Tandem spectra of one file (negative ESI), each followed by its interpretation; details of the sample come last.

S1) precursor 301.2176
94.9920	1
126.8420	1
203.1807	10	C15H23- loss of C5H6O2
223.1699	2	C14H23O2- loss of C6H6
257.2279	25	C19H29- loss of CO2
283.2060	2	C20H27O- loss of H2O
301.2180	100	precursor
Assignment: Ion C20H29O2-, likely [M-H]- of C20H30O2; structure open. Likely class: Fatty Acyls.

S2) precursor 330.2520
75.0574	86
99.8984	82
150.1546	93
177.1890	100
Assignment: The ion is C22H33O2-. What was isolated is the M+1 isotope of that ion.

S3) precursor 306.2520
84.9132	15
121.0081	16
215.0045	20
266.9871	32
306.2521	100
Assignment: The ion is C20H33O2-. What was isolated is the M+1 isotope of that ion.

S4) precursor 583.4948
78.9596	14
126.9052	11
168.0435	4
253.2175	10	C16H29O2-
283.2647	100	C18H35O2-
284.2681	78
Assignment: Tentative composition C35H67O6-.

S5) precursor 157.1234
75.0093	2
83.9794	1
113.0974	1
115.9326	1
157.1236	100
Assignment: Ion C9H17O2-, likely [M-H]- of C9H18O2; structure open.

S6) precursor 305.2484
261.2586	1	C19H33- loss of CO2
287.2375	1	C20H31O- loss of H2O
305.2486	100	precursor
Assignment: The ion is C20H33O2-. Likely class: Fatty Acyls.

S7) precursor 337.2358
255.2328	100	C16H31O2- loss of C2H3NaO2
337.2361	13	precursor
Assignment: Ion C18H34NaO4-, likely [M+Na-2H]- of C18H36O4; structure open. Another ion of the same compound would help confirm this.

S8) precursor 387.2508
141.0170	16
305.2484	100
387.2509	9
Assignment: Unassigned.

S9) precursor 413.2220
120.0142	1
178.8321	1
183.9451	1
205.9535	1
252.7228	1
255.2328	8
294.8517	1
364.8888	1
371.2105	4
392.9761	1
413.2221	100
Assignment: Ranked ion formulas (unconfirmed): C18H39O6P2- 0.17. Precursor loses C2H2O to 371.2105.

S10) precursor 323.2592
220.1465	5
241.2178	100	C15H29O2- loss of C5H6O
323.2597	66	precursor
Assignment: Tentative composition C20H35O3-.

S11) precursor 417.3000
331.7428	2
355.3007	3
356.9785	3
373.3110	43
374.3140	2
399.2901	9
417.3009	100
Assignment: Ranked ion formulas (unconfirmed): C26H41O4- 0.91. If right, neutral C26H42O4, [M-H]-. Under C26H41O4-: main product ions: 399.2901 C26H39O3-, 373.3110 C25H41O2-, 355.3007 C25H39O-. Precursor loses H2O to 399.2901, CO2 to 373.3110.

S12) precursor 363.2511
281.2483	100	C18H33O2- loss of C2H3NaO2
282.2517	6
363.2515	13	precursor
Assignment: Ion C20H36NaO4-, likely [M+Na-2H]- of C20H38O4; structure open. Another ion of the same compound would help confirm this.

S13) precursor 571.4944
108.8638	6
153.8561	6
162.8542	6
169.9137	6
206.0599	6
241.2177	100	C15H29O2-
456.3958	7
543.3268	6
Assignment: Tentative composition C34H67O6-. Likely class: Glycerolipids.

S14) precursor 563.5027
281.2483	100	C18H33O2-
282.2516	8
Assignment: The ion is C36H67O4-. Likely class: Fatty Acyls.

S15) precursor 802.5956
224.0697	9	C7H15NO5P-
279.2334	98	C18H31O2-
283.2647	100	C18H35O2-
508.3413	76	C25H51NO7P-
Assignment: Tentative composition C44H85NO9P-. Likely class: Glycerophospholipids.

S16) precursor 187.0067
79.9578	12
80.9655	4	HO3S-
107.0506	42	C7H7O- loss of SO3
187.0069	100	precursor
Assignment: [M-H]- of C7H8O4S, probably p-Cresol sulfate, Cc1ccc(OS(=O)(=O)O)cc1. Likely class: Organic sulfuric acids and derivatives.
Ranked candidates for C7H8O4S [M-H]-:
- p-Cresol sulfate, Cc1ccc(OS(=O)(=O)O)cc1, p=74%
- o-cresol sulfate, Cc1ccccc1OS(=O)(=O)O, p=5%
- none of these, p=21%

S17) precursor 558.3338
279.2336	22	C18H31O2-
283.2648	100	C18H35O2-
508.3415	71
Assignment: Likely the lipid LPC 18:0 (C26H54NO7P, [M+Cl]-).

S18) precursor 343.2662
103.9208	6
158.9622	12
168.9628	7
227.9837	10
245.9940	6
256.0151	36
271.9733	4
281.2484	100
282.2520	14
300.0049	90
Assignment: Tentative composition C20H37O4-. What was isolated is the M+2 isotope of that ion.

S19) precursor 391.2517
281.2483	100	C18H33O2-
282.2516	6
Assignment: Tentative composition C20H39O5S-.

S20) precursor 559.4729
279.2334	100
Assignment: The ion at 279.2334 would be the monomer if this is a proton-bound dimer. Ranked ion formulas (unconfirmed): C36H63O4- 0.83. If right, neutral C36H64O4, [M-H]-.

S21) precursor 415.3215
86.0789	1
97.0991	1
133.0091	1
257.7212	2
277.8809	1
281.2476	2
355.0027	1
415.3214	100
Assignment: The ion is C27H43O3-.

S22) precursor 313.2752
126.9053	42
253.1101	16
255.2335	100	C16H31O2- loss of C3H6O
313.2757	20	precursor
Assignment: Ion C19H37O3-, likely [M-H]- of C19H38O3; structure open.

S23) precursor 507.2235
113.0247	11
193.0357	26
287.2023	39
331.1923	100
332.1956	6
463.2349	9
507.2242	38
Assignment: Precursor loses C6H8O6 to 331.1923.

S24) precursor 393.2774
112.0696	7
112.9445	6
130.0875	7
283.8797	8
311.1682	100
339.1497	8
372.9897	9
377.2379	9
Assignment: Tentative composition C21H42ClO4-. Some main peaks are unassigned, so the spectrum may be mixed.

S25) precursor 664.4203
125.0974	49	C8H13O-
141.0172	6
201.1137	100	C10H17O4-
224.0695	5	C7H15NO5P-
255.2335	79	C16H31O2-
480.3102	9	C23H47NO7P-
605.3456	7	C30H54O10P- loss of C3H9N
664.4213	14	precursor
Assignment: A weak lead: PC 25:1;O2, C33H64NO10P, [M-H]-.
